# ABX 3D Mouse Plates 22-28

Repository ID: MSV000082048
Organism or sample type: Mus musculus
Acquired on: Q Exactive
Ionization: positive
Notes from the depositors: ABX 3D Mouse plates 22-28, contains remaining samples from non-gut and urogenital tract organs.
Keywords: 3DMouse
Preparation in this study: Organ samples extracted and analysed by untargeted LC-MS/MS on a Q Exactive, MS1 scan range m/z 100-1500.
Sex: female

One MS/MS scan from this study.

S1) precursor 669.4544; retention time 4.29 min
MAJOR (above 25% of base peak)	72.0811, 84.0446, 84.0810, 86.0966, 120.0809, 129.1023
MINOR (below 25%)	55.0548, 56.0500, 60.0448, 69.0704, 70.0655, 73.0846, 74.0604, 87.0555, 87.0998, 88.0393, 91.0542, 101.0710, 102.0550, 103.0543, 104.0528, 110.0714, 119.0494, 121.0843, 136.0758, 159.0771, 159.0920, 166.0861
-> Tentative formulas, best first: C33H61N6O8+ (score 0.14, explains 97%). Low-mass fragments fit 136.0758 C8H10NO+, 129.1023 C6H13N2O+, 120.0809 C8H10N+, 110.0714 C5H8N3+, 103.0543 C8H7+, 102.0550 C4H8NO2+, 87.0555 C3H7N2O+, 86.0966 C5H12N+, 84.0810 C5H10N+, 84.0446 C4H6NO+, 74.0604 C3H8NO+, 72.0811 C4H10N+, 70.0655 C4H8N+, 69.0704 C5H9+, 60.0448 C2H6NO+, 56.0500 C3H6N+, 55.0548 C4H7+. Often a marker: 120.0809 (phenylalanine immonium), 110.0714 (histidine immonium), 86.0966 (leucine or isoleucine immonium); isomers are possible.
